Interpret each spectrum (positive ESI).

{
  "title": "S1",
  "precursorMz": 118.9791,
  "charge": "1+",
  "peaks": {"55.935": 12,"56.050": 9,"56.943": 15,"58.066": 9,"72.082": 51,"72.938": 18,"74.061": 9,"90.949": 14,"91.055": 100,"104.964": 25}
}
Likely inorganic or metal-containing ion. This scan alone may not settle the call. (p = 0.78). Observed at 5.6 min. CE 30.

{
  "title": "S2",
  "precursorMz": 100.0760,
  "peaks": {"55.055": [4, "C4H7+ loss of CH3NO"],"56.051": [1, "C3H6N+ loss of C2H4O"],"58.029": [3, "C2H4NO+ loss of C3H6"],"69.034": [3, "C4H5O+ loss of CH5N"],"71.050": [1, "C4H7O+ loss of CH3N"],"72.045": [1, "C3H6NO+ loss of C2H4"],"82.066": [1, "C5H8N+ loss of H2O"],"83.086": 7,"98.061": 1,"100.076": [100, "C5H10NO+ precursor"]}
}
Tentative composition C5H10NO+. (p = 0.85). Observed at 5.6 min. CE 30.

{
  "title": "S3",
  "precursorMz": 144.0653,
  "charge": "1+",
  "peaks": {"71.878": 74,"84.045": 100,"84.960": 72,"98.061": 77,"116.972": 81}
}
The ion is C6H10NO3+. Observed at 5.6 min. CE 30.

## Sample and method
Organism or sample type: Homo sapiens
MS platform: Agilent 6545 QTOF
Strain: MDA-MB-231
Extract: 80% methanol
Genotype: KDM2B knockdown (shKDM2B)
Material: breast cancer cells
This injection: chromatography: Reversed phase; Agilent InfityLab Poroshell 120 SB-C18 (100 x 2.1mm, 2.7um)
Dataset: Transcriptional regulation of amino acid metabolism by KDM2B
